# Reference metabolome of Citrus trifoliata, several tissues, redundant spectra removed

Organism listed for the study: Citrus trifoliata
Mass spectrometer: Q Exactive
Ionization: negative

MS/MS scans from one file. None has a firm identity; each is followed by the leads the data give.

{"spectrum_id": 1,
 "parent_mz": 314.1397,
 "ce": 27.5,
 "msms": {"55.9324": 1,"59.0125": 2,"83.0122": 1,"106.0412": 1,"108.0206": 1,"109.0280": 1,"121.0285": 2,"123.0079": 1,"137.0246": 1,"141.0693": 2,"143.9842": 1,"145.0286": 1,"145.0646": 1,"147.0808": [1, "C10H11O-"],"149.0228": 1,"153.0544": 2,"159.0807": 2,"171.0807": 2,"172.0878": 1,"173.0963": 9,"174.0659": 1,"175.0752": 3,"177.0548": 1,"191.0703": 1,"198.0923": [1, "C13H12NO-"],"203.0708": [3, "C12H11O3-"],"243.1381": 6,"244.1424": 1,"245.1181": [14, "C15H17O3- (C3H3NO lost)"],"246.1223": 1,"258.1259": [19, "C16H18O3-•"],"259.1299": 2,"287.1279": 1,"296.1295": [22, "C18H18NO3- (H2O lost)"],"297.1324": 2,"314.1399": [100, "precursor"]}}
Interpretation: Ion C18H20NO4-, likely [M-H]- of C18H21NO4; structure open.

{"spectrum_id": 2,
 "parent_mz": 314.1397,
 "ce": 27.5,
 "msms": {"83.0489": 12,"93.0333": 31,"106.0412": 19,"107.0490": 14,"108.0203": 3,"119.0491": 10,"119.0854": 15,"121.0280": 6,"134.0366": 2,"137.0963": 3,"138.0311": 7,"143.0492": 14,"147.0799": 3,"157.0655": [10, "C11H9O-"],"159.0317": 3,"159.0806": 20,"161.0596": 4,"183.0809": [5, "C13H11O-"],"190.1311": 5,"206.0900": 3,"209.0964": 3,"210.0553": 11,"211.1124": [5, "C15H15O-"],"213.1276": 8,"223.1121": 4,"225.1281": [22, "C16H17O- (C2H3NO3 lost)"],"243.1387": [21, "C16H19O2- (C2HNO2 lost)"],"258.1268": 3,"269.1178": 3,"284.0259": 3,"287.1287": [50, "C17H19O4- (HCN lost)"],"288.1322": 3,"296.1290": [87, "C18H18NO3- (H2O lost)"],"297.1324": 6,"299.0450": 3,"314.1400": [100, "precursor"]}}
Interpretation: Ion C18H20NO4-, likely [M-H]- of C18H21NO4; structure open.

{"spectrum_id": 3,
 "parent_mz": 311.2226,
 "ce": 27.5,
 "msms": {"57.0332": 1,"58.0047": 1,"58.9366": 1,"59.0125": 2,"69.0332": 1,"99.0801": 3,"111.0803": 1,"111.9024": 1,"113.0960": 3,"127.1117": 1,"129.0911": 8,"139.1117": 3,"139.9589": 1,"151.1114": 1,"153.1271": 1,"155.1073": [1, "C9H15O2-"],"167.1071": [1, "C10H15O2-"],"167.1434": [1, "C11H19O-"],"169.1224": 3,"171.1019": [12, "C9H15O3-"],"181.1226": 5,"183.1378": 3,"185.1177": [2, "C10H17O3-"],"193.1228": [2, "C12H17O2-"],"197.1177": [11, "C11H17O3-"],"199.1336": [5, "C11H19O3-"],"201.1124": 2,"211.1333": [19, "C12H19O3-"],"212.1373": 1,"265.2177": [1, "C17H29O2- (CH2O2 lost)"],"266.2208": 1,"275.2027": [3, "C18H27O2- (2 H2O lost)"],"283.0077": 1,"293.2121": [17, "C18H29O3- (H2O lost)"],"311.2225": [100, "precursor"]}}
Interpretation: Ion formula probably C18H31O4-. This spectrum alone may not be enough to confirm it.

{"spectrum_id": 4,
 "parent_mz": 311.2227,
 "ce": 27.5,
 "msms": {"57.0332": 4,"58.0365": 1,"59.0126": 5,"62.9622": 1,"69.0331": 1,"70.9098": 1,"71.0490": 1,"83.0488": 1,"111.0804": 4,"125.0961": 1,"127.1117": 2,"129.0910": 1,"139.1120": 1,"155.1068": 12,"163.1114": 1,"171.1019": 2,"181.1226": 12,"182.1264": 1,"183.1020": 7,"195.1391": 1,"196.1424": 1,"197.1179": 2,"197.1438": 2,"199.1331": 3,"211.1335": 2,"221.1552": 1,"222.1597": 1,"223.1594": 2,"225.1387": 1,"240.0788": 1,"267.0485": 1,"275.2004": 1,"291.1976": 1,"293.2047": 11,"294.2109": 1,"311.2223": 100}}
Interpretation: Ion formula C18H31O4-; adduct and structure open.

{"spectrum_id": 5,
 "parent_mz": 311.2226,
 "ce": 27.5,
 "msms": {"57.0331": 2,"59.0124": 2,"99.0805": 3,"113.0959": 3,"129.0911": 6,"139.1116": 3,"154.0986": 1,"155.1065": 2,"165.1280": 1,"169.1229": [2, "C10H17O2-"],"171.1018": 3,"177.1288": 1,"181.1219": 4,"183.1382": 3,"193.1226": 2,"195.1384": [2, "C12H19O2-"],"197.1175": 5,"198.1199": 1,"199.1330": 3,"211.1337": [13, "C12H19O3-"],"249.2221": [2, "C17H29O- (CH2O3 lost)"],"275.1995": 1,"293.2122": [42, "C18H29O3- (H2O lost)"],"294.2155": 3,"311.2225": [100, "precursor"]}}
Interpretation: Ion formula probably C18H31O4-. This spectrum alone may not be enough to confirm it.
Possible structures for C18H32O4 [M-H]- (probability): CCCCCC1OC1CC1OC1CCCCCCCC(=O)O, p=0.17 | not listed, p=0.83

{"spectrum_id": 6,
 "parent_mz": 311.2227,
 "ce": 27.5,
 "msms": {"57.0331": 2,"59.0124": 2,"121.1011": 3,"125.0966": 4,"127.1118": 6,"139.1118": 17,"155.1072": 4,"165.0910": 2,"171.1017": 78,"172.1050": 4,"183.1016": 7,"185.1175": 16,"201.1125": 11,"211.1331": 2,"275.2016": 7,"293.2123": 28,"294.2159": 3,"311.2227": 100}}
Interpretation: Ion formula probably C18H31O4-. This spectrum alone may not be enough to confirm it.

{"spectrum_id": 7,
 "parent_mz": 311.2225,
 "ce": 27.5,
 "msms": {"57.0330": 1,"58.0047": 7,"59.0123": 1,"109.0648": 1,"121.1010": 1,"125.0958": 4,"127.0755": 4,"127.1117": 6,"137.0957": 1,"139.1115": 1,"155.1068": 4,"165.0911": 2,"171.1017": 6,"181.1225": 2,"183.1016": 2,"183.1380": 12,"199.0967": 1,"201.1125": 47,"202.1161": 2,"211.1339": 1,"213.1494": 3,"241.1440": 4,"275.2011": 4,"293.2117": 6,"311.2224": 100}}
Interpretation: Ion formula probably C18H31O4-. This spectrum alone may not be enough to confirm it.

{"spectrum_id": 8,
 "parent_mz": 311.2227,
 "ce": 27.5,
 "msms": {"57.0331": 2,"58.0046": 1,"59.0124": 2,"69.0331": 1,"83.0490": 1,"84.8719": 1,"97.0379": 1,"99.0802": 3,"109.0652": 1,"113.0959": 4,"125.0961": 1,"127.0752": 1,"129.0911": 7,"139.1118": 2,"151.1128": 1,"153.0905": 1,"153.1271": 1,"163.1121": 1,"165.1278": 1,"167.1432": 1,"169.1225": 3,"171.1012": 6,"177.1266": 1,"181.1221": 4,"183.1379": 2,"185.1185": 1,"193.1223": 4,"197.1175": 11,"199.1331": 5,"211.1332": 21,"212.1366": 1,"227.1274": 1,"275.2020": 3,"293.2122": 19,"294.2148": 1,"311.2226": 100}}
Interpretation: Ion formula probably C18H31O4-. This spectrum alone may not be enough to confirm it.

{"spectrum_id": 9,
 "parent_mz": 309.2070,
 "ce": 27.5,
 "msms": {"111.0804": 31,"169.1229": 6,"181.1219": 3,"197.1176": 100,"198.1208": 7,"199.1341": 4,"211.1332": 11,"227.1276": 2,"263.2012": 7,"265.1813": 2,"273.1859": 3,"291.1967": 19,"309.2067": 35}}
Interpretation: Ion formula probably C18H29O4-. This spectrum alone may not be enough to confirm it.

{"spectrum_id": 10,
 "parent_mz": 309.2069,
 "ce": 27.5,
 "msms": {"57.0332": 2,"59.0124": 3,"71.0150": 2,"121.1011": 12,"125.0962": 10,"137.0962": 3,"171.1020": [5, "C9H15O3-"],"185.1173": 10,"197.1171": 6,"209.1179": 2,"211.1333": [73, "C12H19O3- (C6H10O lost)"],"212.1369": 5,"291.1965": [100, "C18H27O3- (H2O lost)"],"292.2010": 9,"309.2071": [6, "precursor"]}}
Interpretation: Ion formula probably C18H29O4-. This spectrum alone may not be enough to confirm it.

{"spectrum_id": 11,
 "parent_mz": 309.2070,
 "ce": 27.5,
 "msms": {"57.0332": 10,"59.0125": 6,"69.0332": 2,"71.0490": 7,"83.0490": 7,"85.0646": 7,"87.0437": 4,"97.0283": 4,"97.0644": 2,"109.0647": 4,"111.0438": 3,"111.0804": 2,"167.1061": 2,"171.1013": 2,"179.1436": [5, "C12H19O-"],"181.1222": 2,"195.1384": [28, "C12H19O2-"],"196.1417": 3,"205.1230": 3,"221.1539": 25,"223.1333": 14,"233.1530": 2,"239.1649": [6, "C14H23O3- (C4H6O lost)"],"247.2065": [4, "C17H27O- (CH2O3 lost)"],"251.1638": 3,"273.1852": 3,"291.1965": [88, "C18H27O3- (H2O lost)"],"292.1998": 10,"309.2068": [100, "precursor"]}}
Interpretation: Ion formula probably C18H29O4-. This spectrum alone may not be enough to confirm it.

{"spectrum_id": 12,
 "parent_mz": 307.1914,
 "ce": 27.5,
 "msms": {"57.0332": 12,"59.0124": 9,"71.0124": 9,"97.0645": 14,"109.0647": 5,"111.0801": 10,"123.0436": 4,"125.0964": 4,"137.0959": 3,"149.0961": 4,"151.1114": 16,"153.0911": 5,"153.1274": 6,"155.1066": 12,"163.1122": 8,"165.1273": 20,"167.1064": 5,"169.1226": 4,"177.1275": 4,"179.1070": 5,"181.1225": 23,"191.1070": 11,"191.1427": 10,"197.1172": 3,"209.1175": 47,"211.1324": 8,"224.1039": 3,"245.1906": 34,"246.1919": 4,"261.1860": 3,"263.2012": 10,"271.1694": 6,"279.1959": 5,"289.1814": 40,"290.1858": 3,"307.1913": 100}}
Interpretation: Losses from the precursor: H2O to 289.1814, CO to 279.1959, CO2 to 263.2012.

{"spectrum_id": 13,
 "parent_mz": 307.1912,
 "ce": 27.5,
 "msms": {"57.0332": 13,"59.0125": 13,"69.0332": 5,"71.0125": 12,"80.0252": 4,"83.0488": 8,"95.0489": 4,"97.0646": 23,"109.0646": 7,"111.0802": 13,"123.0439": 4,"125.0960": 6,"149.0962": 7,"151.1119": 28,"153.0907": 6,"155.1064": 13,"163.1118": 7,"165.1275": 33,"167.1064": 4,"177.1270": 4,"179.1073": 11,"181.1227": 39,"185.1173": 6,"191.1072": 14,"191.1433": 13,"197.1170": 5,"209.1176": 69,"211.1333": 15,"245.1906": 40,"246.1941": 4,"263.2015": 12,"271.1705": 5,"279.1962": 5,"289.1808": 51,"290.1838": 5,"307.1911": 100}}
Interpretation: Losses from the precursor: H2O to 289.1808, CO2 to 263.2015. Low-mass fragments fit 80.0252 C3H2N3-.

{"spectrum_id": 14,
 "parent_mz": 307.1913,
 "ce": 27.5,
 "msms": {"59.0125": 4,"71.0489": 5,"81.0333": 2,"109.0647": 13,"111.0440": 7,"127.0757": 4,"145.0646": 2,"167.1069": 2,"195.1381": 4,"245.1907": [6, "C17H25O- (CH2O3 lost)"],"289.1808": [100, "C18H25O3- (H2O lost)"],"290.1841": 9,"307.1912": [14, "precursor"]}}
Interpretation: Ion formula probably C18H27O4-. This spectrum alone may not be enough to confirm it.

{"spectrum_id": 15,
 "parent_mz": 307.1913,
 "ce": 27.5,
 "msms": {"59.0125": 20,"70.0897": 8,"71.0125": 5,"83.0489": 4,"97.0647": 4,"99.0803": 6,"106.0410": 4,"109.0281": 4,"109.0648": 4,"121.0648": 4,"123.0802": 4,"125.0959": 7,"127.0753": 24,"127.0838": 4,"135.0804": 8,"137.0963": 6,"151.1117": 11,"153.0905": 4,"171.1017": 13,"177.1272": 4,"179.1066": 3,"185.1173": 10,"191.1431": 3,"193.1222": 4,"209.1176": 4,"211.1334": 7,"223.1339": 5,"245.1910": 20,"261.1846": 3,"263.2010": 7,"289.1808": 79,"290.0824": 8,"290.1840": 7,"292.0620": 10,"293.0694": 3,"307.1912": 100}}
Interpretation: Losses from the precursor: H2O to 289.1808. Formula candidates: C18H27O4- (23% of fragment height). Under C18H27O4-: fragment formulas: 289.1808 C18H25O3-, 245.1910 C17H25O-, 223.1339 C13H19O3-, 211.1334 C12H19O3-.

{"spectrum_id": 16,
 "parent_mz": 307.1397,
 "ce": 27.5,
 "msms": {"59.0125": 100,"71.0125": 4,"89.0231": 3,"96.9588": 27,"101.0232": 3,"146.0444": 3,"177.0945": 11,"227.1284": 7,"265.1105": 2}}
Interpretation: Ion C13H23O8-, likely [M-H]- of C13H24O8; structure open.
